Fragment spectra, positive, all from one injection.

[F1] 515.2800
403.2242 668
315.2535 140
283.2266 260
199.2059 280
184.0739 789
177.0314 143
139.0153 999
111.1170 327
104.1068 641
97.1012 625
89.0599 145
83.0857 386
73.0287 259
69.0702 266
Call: Small ions: 111.1170 C8H15+, 104.1068 C5H14NO+, 97.1012 C7H13+, 89.0599 C4H9O2+, 83.0857 C6H11+, 73.0287 C3H5O2+, 69.0702 C5H9+. Commonly read as 104.1068 (choline), though other structures fit. RT = 3.7 min

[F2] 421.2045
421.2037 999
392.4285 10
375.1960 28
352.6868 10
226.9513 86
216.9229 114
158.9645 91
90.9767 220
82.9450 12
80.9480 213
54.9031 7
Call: Best ion formula, uncertain: C17H34NaO10+. Another ion of the same compound would help confirm this. RT = 6.9 min

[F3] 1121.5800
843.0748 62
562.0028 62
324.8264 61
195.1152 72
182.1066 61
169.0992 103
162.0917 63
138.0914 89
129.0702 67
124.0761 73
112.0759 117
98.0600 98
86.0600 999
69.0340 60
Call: Small ions: 138.0914 C8H12NO+, 129.0702 C10H9+, 124.0761 C7H10NO+, 112.0759 C6H10NO+, 98.0600 C5H8NO+, 86.0600 C4H8NO+, 69.0340 C4H5O+. RT = 3.6 min

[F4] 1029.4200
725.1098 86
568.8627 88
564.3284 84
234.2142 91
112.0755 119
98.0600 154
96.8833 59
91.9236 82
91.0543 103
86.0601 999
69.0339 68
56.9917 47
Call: Small ions: 112.0755 C6H10NO+, 98.0600 C5H8NO+, 91.0543 C7H7+, 86.0601 C4H8NO+, 69.0339 C4H5O+. RT = 3.0 min

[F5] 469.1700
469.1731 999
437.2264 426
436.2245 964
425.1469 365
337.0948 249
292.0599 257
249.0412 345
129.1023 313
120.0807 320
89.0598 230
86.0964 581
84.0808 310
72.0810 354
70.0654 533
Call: Small ions: 129.1023 C6H13N2O+, 120.0807 C8H10N+, 89.0598 C4H9O2+, 86.0964 C5H12N+, 84.0808 C5H10N+, 72.0810 C4H10N+, 70.0654 C4H8N+. Commonly read as 120.0807 (phenylalanine immonium), 89.0598 (polyethylene glycol unit), 86.0964 (leucine or isoleucine immonium), though other structures fit. RT = 1.9 min

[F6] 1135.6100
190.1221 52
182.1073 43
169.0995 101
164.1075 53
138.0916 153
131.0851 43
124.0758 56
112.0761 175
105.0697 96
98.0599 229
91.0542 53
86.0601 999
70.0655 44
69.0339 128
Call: Small ions: 164.1075 C10H14NO+, 138.0916 C8H12NO+, 124.0758 C7H10NO+, 112.0761 C6H10NO+, 105.0697 C8H9+, 98.0599 C5H8NO+, 91.0542 C7H7+, 86.0601 C4H8NO+, 69.0339 C4H5O+. RT = 3.3 min

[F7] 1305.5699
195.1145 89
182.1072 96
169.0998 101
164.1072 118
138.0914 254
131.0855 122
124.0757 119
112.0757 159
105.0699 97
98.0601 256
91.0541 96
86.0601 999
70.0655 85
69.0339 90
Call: Small ions: 164.1072 C10H14NO+, 138.0914 C8H12NO+, 131.0855 C10H11+, 124.0757 C7H10NO+, 112.0757 C6H10NO+, 105.0699 C8H9+, 98.0601 C5H8NO+, 91.0541 C7H7+, 86.0601 C4H8NO+, 70.0655 C4H8N+, 69.0339 C4H5O+. RT = 3.0 min

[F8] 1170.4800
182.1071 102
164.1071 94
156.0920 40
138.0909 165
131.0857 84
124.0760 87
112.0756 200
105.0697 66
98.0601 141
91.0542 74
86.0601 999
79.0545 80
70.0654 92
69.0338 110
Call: Small ions: 164.1071 C10H14NO+, 138.0909 C8H12NO+, 131.0857 C10H11+, 124.0760 C7H10NO+, 112.0756 C6H10NO+, 105.0697 C8H9+, 98.0601 C5H8NO+, 91.0542 C7H7+, 86.0601 C4H8NO+, 79.0545 C6H7+, 70.0654 C4H8N+, 69.0338 C4H5O+. RT = 3.2 min

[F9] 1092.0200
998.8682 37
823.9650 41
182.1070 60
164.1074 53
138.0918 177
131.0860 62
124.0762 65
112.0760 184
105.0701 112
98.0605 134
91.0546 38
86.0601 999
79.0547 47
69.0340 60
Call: Small ions: 164.1074 C10H14NO+, 138.0918 C8H12NO+, 131.0860 C10H11+, 124.0762 C7H10NO+, 112.0760 C6H10NO+, 105.0701 C8H9+, 98.0605 C5H8NO+, 86.0601 C4H8NO+, 69.0340 C4H5O+. RT = 3.1 min

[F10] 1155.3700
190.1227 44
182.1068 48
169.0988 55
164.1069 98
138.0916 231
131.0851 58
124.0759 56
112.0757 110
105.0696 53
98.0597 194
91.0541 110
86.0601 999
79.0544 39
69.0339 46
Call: Small ions: 164.1069 C10H14NO+, 138.0916 C8H12NO+, 131.0851 C10H11+, 124.0759 C7H10NO+, 112.0757 C6H10NO+, 105.0696 C8H9+, 98.0597 C5H8NO+, 91.0541 C7H7+, 86.0601 C4H8NO+. RT = 3.4 min

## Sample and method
Source given for the study: environmental samples
Mass spectrometer: Q Exactive
Preparation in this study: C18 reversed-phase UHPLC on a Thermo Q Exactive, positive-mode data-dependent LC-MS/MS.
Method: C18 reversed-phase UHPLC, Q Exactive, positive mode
Project: EMP 500 Metabolomics
Tags: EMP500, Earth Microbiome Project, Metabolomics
